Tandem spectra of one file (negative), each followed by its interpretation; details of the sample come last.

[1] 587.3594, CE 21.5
71.0124	2
221.1542	20 C14H21O2-
236.1051	36 C13H16O4-•
293.1760	100 C17H25O4-
-> Tentative composition C34H51O8-. Elutes at 1.2 min.

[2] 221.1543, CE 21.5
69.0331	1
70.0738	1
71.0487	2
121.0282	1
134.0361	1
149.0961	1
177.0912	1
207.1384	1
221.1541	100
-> Tentative composition C14H21O2-. This scan alone may not settle the call. The spectrum may be mixed. Elutes at 1.2 min.

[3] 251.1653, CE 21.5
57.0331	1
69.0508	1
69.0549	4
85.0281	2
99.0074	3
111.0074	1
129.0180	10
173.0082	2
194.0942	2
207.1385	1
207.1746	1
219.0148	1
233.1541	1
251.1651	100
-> Tentative composition C15H23O3-. The spectrum may be mixed. Elutes at 1.2 min.

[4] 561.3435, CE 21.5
59.0123	4
71.0122	3
101.0592	3
221.1542	20 C14H21O2-
223.1699	29 C14H23O2-
236.1051	40 C13H16O4-•
267.1605	31 C15H23O4-
293.1760	100 C17H25O4-
-> Tentative composition C32H49O8-. Elutes at 1.2 min.

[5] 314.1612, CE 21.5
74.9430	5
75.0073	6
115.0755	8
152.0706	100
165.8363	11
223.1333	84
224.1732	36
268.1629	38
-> The ion is C15H24NO6-. Elutes at 1.2 min.

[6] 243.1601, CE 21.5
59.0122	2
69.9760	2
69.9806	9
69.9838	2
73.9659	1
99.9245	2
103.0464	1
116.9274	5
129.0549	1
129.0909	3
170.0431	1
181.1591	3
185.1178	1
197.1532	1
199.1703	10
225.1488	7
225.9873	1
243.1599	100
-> The ion is C13H23O4-. Elutes at 1.2 min.

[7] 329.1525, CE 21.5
60.9915	4
71.0124	3
101.0595	2
157.1222	8
171.1008	2
211.1696	10 C13H23O2-
221.1543	50 C14H21O2-
236.1050	34
239.1651	39 C14H23O3- (C3H3ClO lost)
283.1552	45
293.1760	100 C17H25O4- (HCl lost)
-> C17H26ClO4-; most likely C17H26O4 as [M+Cl]-. No structure assigned. The spectrum may be mixed. Elutes at 1.2 min.

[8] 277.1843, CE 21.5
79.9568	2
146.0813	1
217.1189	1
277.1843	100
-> Tentative composition C14H29O3S-. This scan alone may not settle the call. Elutes at 1.2 min.

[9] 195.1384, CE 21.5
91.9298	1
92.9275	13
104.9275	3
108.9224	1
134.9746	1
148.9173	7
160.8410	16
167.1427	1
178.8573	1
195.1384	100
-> Likely inorganic or metal-containing ion. The spectrum may be mixed. Elutes at 1.2 min.

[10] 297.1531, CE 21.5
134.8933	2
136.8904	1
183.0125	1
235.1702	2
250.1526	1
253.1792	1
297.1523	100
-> Tentative composition C16H25O3S-. Elutes at 1.2 min.

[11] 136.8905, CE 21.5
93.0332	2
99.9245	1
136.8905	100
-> Likely inorganic or metal-containing ion. This scan alone may not settle the call. Elutes at 1.2 min.

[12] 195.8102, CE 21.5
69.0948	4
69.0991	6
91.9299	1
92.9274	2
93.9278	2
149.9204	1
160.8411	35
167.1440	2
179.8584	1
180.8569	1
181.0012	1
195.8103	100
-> Likely inorganic or metal-containing ion. Elutes at 1.2 min.

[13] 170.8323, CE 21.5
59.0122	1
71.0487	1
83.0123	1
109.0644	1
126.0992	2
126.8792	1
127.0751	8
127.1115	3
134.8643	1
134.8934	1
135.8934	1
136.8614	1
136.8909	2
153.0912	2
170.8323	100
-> Likely inorganic or metal-containing ion. This scan alone may not settle the call. Elutes at 1.2 min.

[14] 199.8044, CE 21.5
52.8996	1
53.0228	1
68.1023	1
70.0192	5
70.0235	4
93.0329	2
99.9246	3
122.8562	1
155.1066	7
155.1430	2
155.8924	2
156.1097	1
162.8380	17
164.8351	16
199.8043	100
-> Likely inorganic or metal-containing ion. Elutes at 1.2 min.

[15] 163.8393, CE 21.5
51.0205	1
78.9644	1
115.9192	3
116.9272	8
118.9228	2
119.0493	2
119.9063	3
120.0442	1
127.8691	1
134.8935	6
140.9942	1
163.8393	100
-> Likely inorganic or metal-containing ion. Elutes at 1.2 min.

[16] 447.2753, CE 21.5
59.0122	3
101.0591	3
179.1066	5
199.8513	2
200.8491	3
223.1474	3
223.1698	100 C14H23O2-
225.0076	4
267.1602	68 C15H23O4-
267.1898	3
-> Tentative composition C26H39O6-. Elutes at 1.2 min.

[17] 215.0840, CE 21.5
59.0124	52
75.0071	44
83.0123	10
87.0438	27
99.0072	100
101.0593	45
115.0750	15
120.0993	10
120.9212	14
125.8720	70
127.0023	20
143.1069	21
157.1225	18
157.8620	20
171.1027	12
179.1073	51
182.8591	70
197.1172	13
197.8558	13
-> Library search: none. No formula scored well. Precursor loses HCl to 179.1073. Elutes at 1.2 min.

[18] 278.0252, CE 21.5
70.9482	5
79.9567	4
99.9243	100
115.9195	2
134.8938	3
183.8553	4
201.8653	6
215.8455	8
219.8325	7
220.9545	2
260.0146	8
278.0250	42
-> Likely inorganic or metal-containing ion. The spectrum may be mixed. Elutes at 1.3 min.

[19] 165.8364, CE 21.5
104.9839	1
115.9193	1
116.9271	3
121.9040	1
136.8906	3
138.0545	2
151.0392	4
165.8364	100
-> Likely inorganic or metal-containing ion. Elutes at 1.3 min.

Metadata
Source: Solanum lycopersicum
Acquired on: Thermo Q Exactive Plus Orbitrap
Run details: material: roots; treatment: hypoxia (48 h waterlogging); strain: Moneymaker; method: C30 reversed phase, negative mode; extract: isopropanol/chloroform/methanol lipid extraction; chromatography: Reversed phase; Thermo Accucore C30 (150 x 2.1mm,2.6um)
Dataset: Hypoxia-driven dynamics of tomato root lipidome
